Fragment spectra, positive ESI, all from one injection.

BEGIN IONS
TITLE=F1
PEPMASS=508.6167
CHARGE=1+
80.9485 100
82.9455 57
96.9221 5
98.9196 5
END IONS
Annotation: Likely inorganic or metal-containing ion. Observed at 43 s.

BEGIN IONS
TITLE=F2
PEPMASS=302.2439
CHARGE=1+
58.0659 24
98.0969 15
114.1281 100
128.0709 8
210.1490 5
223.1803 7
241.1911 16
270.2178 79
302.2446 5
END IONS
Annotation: Mass differences fit CH4O to 270.2178. Tentative formulas, best first: C15H32N3O3+ 0.51. Top candidate: [M+H]+ of C15H31N3O3. Under C15H32N3O3+: fragment formulas: 270.2178 C14H28N3O2+, 241.1911 C13H25N2O2+, 223.1803 C13H23N2O+, 210.1490 C12H20NO2+, 128.0709 C6H10NO2+, 114.1281 C7H16N+, 98.0969 C6H12N+, 58.0659 C3H8N+. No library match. Observed at 82 s.

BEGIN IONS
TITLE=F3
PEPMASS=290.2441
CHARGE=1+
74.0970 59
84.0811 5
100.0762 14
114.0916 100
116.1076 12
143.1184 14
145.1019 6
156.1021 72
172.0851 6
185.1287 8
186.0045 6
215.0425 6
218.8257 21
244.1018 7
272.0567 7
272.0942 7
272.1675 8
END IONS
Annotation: Tentative formulas, best first: C14H32N3O3+ 0.62. Top candidate: [M+H]+ of C14H31N3O3. Under C14H32N3O3+: assigned ions: 156.1021 C8H14NO2+, 145.1019 C11H13+, 143.1184 C7H15N2O+, 116.1076 C6H14NO+, 114.0916 C6H12NO+, 100.0762 C5H10NO+, 84.0811 C5H10N+, 74.0970 C4H12N+. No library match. Observed at 111 s.

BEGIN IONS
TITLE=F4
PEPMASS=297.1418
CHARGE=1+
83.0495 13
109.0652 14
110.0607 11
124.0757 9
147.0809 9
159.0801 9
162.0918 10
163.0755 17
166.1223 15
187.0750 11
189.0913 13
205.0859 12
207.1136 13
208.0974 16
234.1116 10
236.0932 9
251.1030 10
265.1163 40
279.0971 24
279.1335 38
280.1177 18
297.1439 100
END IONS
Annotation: Ion formula probably C12H22N2NaO5+. This ion alone may not settle the call. Observed at 113 s.
Peak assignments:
- m/z 297.1439 C12H22N2NaO5+ precursor
- m/z 265.1163 C11H18N2NaO4+ (loss of CH4O)
- m/z 234.1116 C11H17NNaO3+ (loss of CH5NO2)
- m/z 208.0974 C11H14NO3+ (loss of CH8NNaO2)
- m/z 207.1136 C11H15N2O2+ (loss of CH7NaO3)
- m/z 205.0859 C12H13O3+ (loss of H9N2NaO2)
- m/z 166.1223 C10H16NO+ (loss of C2H6NNaO4)
- m/z 163.0755 C10H11O2+ (loss of C2H11N2NaO3)
- m/z 162.0918 C10H12NO+ (loss of C2H10NNaO4)
- m/z 159.0801 C11H11O+ (loss of CH11N2NaO4)
- m/z 147.0809 C10H11O+ (loss of C2H11N2NaO4)
- m/z 124.0757 C7H10NO+ (loss of C5H12NNaO4)
- m/z 110.0607 C6H8NO+ (loss of C6H14NNaO4)
- m/z 109.0652 C7H9O+ (loss of C5H13N2NaO4)
- m/z 83.0495 C5H7O+

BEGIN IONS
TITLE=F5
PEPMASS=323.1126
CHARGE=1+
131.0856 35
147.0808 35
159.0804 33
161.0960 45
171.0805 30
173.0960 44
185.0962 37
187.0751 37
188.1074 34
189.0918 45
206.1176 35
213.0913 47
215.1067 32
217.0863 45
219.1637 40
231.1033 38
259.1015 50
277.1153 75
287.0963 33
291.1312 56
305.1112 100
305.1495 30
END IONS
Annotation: Mass differences fit C6H8O6 to 147.0808. By mass alone: 171.0805 C12H11O+, 131.0856 C10H11+. No formula scored well. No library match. Observed at 134 s.

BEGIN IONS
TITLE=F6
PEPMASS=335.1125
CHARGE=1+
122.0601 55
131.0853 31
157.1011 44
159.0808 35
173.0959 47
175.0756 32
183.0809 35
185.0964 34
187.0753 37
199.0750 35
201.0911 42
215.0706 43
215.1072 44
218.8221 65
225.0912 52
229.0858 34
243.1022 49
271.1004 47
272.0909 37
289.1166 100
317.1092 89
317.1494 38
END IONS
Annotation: Mass differences fit C6H8O6 to 159.0808. By mass alone: 122.0601 C7H8NO+. No formula scored well. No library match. Observed at 135 s.

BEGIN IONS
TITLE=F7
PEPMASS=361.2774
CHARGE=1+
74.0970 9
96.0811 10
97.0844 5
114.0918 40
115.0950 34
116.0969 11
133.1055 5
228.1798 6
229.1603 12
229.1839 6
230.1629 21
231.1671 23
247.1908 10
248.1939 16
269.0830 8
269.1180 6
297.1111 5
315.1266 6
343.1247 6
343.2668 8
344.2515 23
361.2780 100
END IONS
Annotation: Mass differences fit NH3 to 344.2515, H2O to 343.2668. By mass alone: 114.0918 C6H12NO+, 96.0811 C6H10N+, 74.0970 C4H12N+. No formula scored well. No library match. Observed at 138 s.

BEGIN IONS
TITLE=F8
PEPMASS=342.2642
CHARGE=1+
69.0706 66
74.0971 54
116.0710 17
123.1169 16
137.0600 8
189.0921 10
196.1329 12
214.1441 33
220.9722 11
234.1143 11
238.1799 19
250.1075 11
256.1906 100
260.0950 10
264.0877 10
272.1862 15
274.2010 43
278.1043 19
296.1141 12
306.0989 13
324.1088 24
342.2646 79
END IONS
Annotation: Ion formula probably C19H36NO4+. Observed at 143 s.
Peak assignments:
- m/z 342.2646 C19H36NO4+ precursor
- m/z 272.1862 C14H26NO4+ (loss of C5H10)
- m/z 256.1906 C14H26NO3+ (loss of C5H10O)
- m/z 238.1799 C14H24NO2+ (loss of C5H12O2)
- m/z 214.1441 C11H20NO3+ (loss of C8H16O)
- m/z 196.1329 C11H18NO2+ (loss of C8H18O2)
- m/z 137.0600 C8H9O2+
- m/z 123.1169 C9H15+
- m/z 116.0710 C5H10NO2+
- m/z 74.0971 C4H12N+
- m/z 69.0706 C5H9+

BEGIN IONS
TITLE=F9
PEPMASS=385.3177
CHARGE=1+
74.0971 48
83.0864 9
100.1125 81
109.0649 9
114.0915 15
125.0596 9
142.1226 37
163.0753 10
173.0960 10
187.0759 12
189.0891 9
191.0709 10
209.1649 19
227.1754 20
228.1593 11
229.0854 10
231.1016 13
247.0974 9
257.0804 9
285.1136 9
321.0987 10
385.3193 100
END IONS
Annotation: Ion C20H41N4O3+, likely [M+H]+ of C20H40N4O3; structure open. A better scan would help confirm this. Observed at 144 s.
Peak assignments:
- m/z 385.3193 C20H41N4O3+ precursor
- m/z 228.1593 C12H22NO3+ (loss of C8H19N3)
- m/z 227.1754 C12H23N2O2+ (loss of C8H18N2O)
- m/z 209.1649 C12H21N2O+ (loss of C8H20N2O2)
- m/z 191.0709 C11H11O3+ (loss of C9H30N4)
- m/z 187.0759 C12H11O2+ (loss of C8H30N4O)
- m/z 173.0960 C12H13O+
- m/z 163.0753 C10H11O2+
- m/z 142.1226 C8H16NO+
- m/z 125.0596 C7H9O2+
- m/z 114.0915 C6H12NO+
- m/z 109.0649 C7H9O+
- m/z 100.1125 C6H14N+
- m/z 83.0864 C6H11+
- m/z 74.0971 C4H12N+

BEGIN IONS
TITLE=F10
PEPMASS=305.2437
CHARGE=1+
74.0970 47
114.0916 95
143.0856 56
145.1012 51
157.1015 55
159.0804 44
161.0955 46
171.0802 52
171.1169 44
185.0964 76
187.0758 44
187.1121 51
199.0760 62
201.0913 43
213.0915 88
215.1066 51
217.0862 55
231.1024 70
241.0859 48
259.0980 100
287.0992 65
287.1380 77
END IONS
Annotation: Ion formula probably C15H33N2O4+. A better scan would help confirm this. Observed at 148 s.

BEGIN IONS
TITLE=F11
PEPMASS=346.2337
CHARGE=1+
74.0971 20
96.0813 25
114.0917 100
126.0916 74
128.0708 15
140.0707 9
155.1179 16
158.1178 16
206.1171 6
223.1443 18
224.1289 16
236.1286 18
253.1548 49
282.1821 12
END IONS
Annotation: Tentative formulas, best first: C16H32N3O5+ 0.51. Top candidate: [M+H]+ of C16H31N3O5. Under C16H32N3O5+: main product ions: 282.1821 C14H24N3O3+, 253.1548 C13H21N2O3+, 236.1286 C13H18NO3+, 158.1178 C8H16NO2+, 155.1179 C8H15N2O+, 140.0707 C7H10NO2+, 128.0708 C6H10NO2+, 126.0916 C7H12NO+, 114.0917 C6H12NO+, 96.0813 C6H10N+, 74.0971 C4H12N+. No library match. Observed at 161 s.

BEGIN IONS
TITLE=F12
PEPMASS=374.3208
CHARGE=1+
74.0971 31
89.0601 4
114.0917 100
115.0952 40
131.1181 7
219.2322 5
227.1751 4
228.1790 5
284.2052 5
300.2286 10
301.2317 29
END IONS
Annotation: By mass alone: 131.1181 C6H15N2O+, 114.0917 C6H12NO+, 74.0971 C4H12N+. No formula scored well. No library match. Observed at 170 s.

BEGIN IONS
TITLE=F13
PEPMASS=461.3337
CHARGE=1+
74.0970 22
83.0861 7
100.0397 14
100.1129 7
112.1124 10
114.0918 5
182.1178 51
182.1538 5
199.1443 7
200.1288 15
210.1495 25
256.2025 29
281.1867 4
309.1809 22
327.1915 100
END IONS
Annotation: By mass alone: 114.0918 C6H12NO+, 112.1124 C7H14N+, 100.0397 C4H6NO2+, 83.0861 C6H11+, 74.0970 C4H12N+. Tentative formulas, best first: C22H45N4O6+ 0.09. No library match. Observed at 191 s.

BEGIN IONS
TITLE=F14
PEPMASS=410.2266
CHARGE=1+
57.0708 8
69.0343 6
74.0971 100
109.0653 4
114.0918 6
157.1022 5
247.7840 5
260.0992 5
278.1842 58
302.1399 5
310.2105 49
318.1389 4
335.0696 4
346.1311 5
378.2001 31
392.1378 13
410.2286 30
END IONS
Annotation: Mass differences fit C5H8O4 to 278.1842. By mass alone: 114.0918 C6H12NO+, 74.0971 C4H12N+. No formula scored well. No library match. Observed at 192 s.

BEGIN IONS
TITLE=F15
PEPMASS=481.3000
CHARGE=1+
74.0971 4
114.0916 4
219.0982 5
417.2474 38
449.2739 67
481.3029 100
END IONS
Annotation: Mass differences fit CH4O to 449.2739. By mass alone: 114.0916 C6H12NO+, 74.0971 C4H12N+. No formula scored well. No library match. Observed at 215 s.

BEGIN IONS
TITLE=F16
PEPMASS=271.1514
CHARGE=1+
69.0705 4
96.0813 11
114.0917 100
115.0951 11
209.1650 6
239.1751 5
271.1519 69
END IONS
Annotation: By mass alone: 114.0917 C6H12NO+. No formula scored well. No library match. Observed at 218 s.

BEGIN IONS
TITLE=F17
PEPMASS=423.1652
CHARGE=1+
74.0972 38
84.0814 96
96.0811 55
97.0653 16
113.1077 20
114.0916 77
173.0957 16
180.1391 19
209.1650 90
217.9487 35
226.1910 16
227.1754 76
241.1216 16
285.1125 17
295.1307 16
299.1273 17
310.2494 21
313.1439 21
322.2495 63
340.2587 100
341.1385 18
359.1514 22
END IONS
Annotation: By mass alone: 114.0916 C6H12NO+, 113.1077 C6H13N2+, 97.0653 C6H9O+, 96.0811 C6H10N+, 84.0814 C5H10N+. No formula scored well. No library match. Observed at 231 s.

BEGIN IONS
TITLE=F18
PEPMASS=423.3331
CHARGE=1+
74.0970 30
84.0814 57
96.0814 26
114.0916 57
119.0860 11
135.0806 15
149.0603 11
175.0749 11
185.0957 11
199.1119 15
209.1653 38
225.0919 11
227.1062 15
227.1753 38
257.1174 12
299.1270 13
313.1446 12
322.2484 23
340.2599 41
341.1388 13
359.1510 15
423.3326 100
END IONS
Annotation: By mass alone: 135.0806 C9H11O+, 119.0860 C9H11+, 114.0916 C6H12NO+, 96.0814 C6H10N+, 84.0814 C5H10N+, 74.0970 C4H12N+. Tentative formulas, best first: C23H43N4O3+ 0.19. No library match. Observed at 233 s.

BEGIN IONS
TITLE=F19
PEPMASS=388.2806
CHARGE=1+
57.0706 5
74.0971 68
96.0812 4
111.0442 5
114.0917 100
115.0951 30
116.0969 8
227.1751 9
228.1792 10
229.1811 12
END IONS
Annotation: Ion formula probably C19H38N3O5+. This ion alone may not settle the call. Observed at 233 s.
Peak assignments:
- m/z 229.1811 C13H25O3+ (loss of C6H13N3O2)
- m/z 227.1751 C12H23N2O2+ (loss of C7H15NO3)
- m/z 114.0917 C6H12NO+
- m/z 111.0442 C6H7O2+
- m/z 96.0812 C6H10N+
- m/z 74.0971 C4H12N+
- m/z 57.0706 C4H9+

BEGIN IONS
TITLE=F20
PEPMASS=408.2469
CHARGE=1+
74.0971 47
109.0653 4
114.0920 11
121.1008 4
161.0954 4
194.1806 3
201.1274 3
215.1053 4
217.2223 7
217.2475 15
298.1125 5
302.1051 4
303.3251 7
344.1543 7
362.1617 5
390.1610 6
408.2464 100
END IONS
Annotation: Ion C19H35N3NaO5+, likely [M+Na]+ of C19H35N3O5; structure open. This ion alone may not settle the call. Observed at 235 s.
Peak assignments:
- m/z 408.2464 C19H35N3NaO5+ precursor
- m/z 215.1053 C12H16NaO2+ (loss of C7H19N3O3)
- m/z 201.1274 C14H17O+
- m/z 121.1008 C9H13+
- m/z 114.0920 C6H12NO+
- m/z 109.0653 C7H9O+
- m/z 74.0971 C4H12N+

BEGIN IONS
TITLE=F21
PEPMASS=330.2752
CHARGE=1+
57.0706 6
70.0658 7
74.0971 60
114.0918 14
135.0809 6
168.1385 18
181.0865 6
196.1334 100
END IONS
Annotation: Ion formula probably C17H36N3O3+. The call may need more than this one scan. Much of the strong signal is not assigned to this ion. Observed at 236 s.

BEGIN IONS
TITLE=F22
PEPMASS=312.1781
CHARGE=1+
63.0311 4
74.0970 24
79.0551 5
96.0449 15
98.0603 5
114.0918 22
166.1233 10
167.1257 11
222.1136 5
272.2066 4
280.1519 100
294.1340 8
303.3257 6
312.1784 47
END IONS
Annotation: Mass differences fit CH4O to 280.1519. By mass alone: 114.0918 C6H12NO+, 96.0449 C5H6NO+, 74.0970 C4H12N+. No formula scored well. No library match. Observed at 253 s.

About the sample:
Source given for the study: environmental samples
Instrument: Q Exactive HF
Preparation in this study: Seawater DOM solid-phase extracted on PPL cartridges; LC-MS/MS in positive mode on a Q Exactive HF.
Sample metadata: material: seawater dissolved organic matter; setting: incubation experiment E2; extract: PPL solid-phase extraction; method: LC-MS/MS positive mode, Q Exactive HF
Project: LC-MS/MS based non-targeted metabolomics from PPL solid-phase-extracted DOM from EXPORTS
Tags: DOM, LC-MS/MS
